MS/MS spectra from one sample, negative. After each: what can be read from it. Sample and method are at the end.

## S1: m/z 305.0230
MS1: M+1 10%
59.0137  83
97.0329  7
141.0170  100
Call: Likely salt cluster ion: C8H12O8Na3-. Confidence 0.96. tR 730 s. CE 30.

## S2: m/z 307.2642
59.0137  2 C2H3O2-
97.0307  6 C5H5O2-
171.1243  1
175.0205  3
189.9203  1
289.0323  1
307.2643  100 C20H35O2- (precursor)
Call: C20H35O2-; most likely C20H36O2 as [M-H]-. No structure assigned. A better scan would help confirm this. Confidence 0.71. tR 740 s. CE 30.

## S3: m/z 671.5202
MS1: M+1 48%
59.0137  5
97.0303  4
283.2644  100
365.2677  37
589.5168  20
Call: By mass alone: 59.0137 C2H3O2-. Formula candidates: C37H71N2O8-, score 0.12. tR 743 s. CE 30.

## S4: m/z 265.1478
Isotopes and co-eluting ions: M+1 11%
96.9602  32 HO4S-
97.0296  2 C5H5O2-
121.0297  5
265.1478  100 C12H25O4S- (precursor)
Call: Likely Dodecyl sulfate, CCCCCCCCCCCCOS(=O)(=O)O or a close isomer (C12H26O4S, [M-H]-). Confidence 0.74. tR 745 s. CE 30.
Structure candidates for C12H26O4S [M-H]-, most likely first: Dodecyl sulfate, CCCCCCCCCCCCOS(=O)(=O)O, p=0.74 | none of these, p=0.26

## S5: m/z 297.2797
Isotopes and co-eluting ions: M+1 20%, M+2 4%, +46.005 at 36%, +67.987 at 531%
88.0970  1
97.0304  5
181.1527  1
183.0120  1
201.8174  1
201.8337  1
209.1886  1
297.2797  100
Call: Best ion formula, uncertain: C19H37O2-. tR 750 s. CE 30.

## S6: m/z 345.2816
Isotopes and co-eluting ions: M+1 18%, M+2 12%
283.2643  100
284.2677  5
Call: Best ion formula, uncertain: C20H39O4-. What was isolated is the M+2 isotope of that ion. Confidence 0.70. tR 751 s. CE 30.

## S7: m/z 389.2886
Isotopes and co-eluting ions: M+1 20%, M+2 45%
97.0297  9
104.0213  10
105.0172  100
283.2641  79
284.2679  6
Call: Best ion formula, uncertain: C21H41O6-. This ion alone may not settle the call. Some main peaks are unassigned, so the spectrum may be mixed. tR 751 s. CE 30.

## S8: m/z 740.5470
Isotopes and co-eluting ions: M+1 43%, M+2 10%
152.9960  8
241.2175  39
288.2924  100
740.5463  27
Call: Formula candidates: C38H79NO10P-, score 0.87. Under C38H79NO10P-: fragments: 288.2924 C17H38NO2-, 241.2175 C15H29O2-, 152.9960 C3H6O5P-. tR 751 s. CE 30.

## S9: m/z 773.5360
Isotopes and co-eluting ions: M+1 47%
281.2486  100 C18H33O2-
773.5358  11 C42H78O10P- (precursor)
Call: Best ion formula, uncertain: C42H78O10P-. tR 752 s. CE 30.

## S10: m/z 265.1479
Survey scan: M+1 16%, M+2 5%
96.9602  29 HO4S-
97.0291  3 C5H5O2-
121.0294  5
265.1479  100 C12H25O4S- (precursor)
Call: Likely Dodecyl sulfate, CCCCCCCCCCCCOS(=O)(=O)O or a close isomer (C12H26O4S, [M-H]-). Likely class: Organic sulfuric acids and derivatives. Confidence 0.74. tR 756 s. CE 30.
Structure candidates for C12H26O4S [M-H]-, most likely first: Dodecyl sulfate, CCCCCCCCCCCCOS(=O)(=O)O, p=0.74 | none of these, p=0.26

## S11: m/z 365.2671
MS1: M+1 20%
59.0137  12 C2H3O2-
283.2643  100 C18H35O2- loss of C2H3NaO2
365.2677  22 C20H38NaO4- (precursor)
Call: Best ion formula, uncertain: C20H38NaO4-. This ion alone may not settle the call. Confidence 0.70. tR 757 s. CE 30.

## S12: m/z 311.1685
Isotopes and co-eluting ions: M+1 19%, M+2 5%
62.9458  1
67.0616  1
97.0282  2
162.1214  1
183.0124  4 C8H7O3S-
184.0208  1 C8H8O3S-•
311.1686  100 C17H27O3S- (precursor)
Call: Tentatively C11-LAS, CCCCCCC(CCCC)c1ccc(S(=O)(=O)O)cc1 or a related isomer (C17H28O3S, [M-H]-). A better scan would help confirm this. Confidence 0.69. tR 760 s. CE 30.
Structure candidates for C17H28O3S [M-H]-, most likely first: C11-LAS, CCCCCCC(CCCC)c1ccc(S(=O)(=O)O)cc1, p=0.14 | 4-undecan-3-ylbenzenesulfonic acid, CCCCCCCCC(CC)c1ccc(S(=O)(=O)O)cc1, p=0.04 | none of these, p=0.82

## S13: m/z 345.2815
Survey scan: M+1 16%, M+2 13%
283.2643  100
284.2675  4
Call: Formula candidates: C23H37O2-, score 0.74; C20H41O2S-, score 0.10. The first would be C23H38O2 as [M-H]-. tR 762 s. CE 30.

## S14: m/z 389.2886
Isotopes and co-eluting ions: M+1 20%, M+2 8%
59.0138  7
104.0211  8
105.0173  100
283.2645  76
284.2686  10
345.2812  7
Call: By mass alone: 59.0138 C2H3O2-. tR 762 s. CE 30.

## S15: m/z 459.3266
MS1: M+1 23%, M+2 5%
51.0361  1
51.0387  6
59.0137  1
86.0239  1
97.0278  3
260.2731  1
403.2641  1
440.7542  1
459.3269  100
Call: Precursor loses C4H8 to 403.2641. By mass alone: 86.0239 C3H4NO2-, 59.0137 C2H3O2-. tR 766 s. CE 30.

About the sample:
Organism: Mus musculus
Instrument: Thermo Q Exactive Plus Orbitrap
Material: Neuro2A cells
Time: 48 hours after transfection
Strain: N2A Piezo1 knockout cell line
Method: negative ionization, reversed phase lipidomics
Sample: chromatography: Reversed phase; Agilent InfinityLab Poroshell 120 EC-C18 (100 x 3mm,2.7um)
Title: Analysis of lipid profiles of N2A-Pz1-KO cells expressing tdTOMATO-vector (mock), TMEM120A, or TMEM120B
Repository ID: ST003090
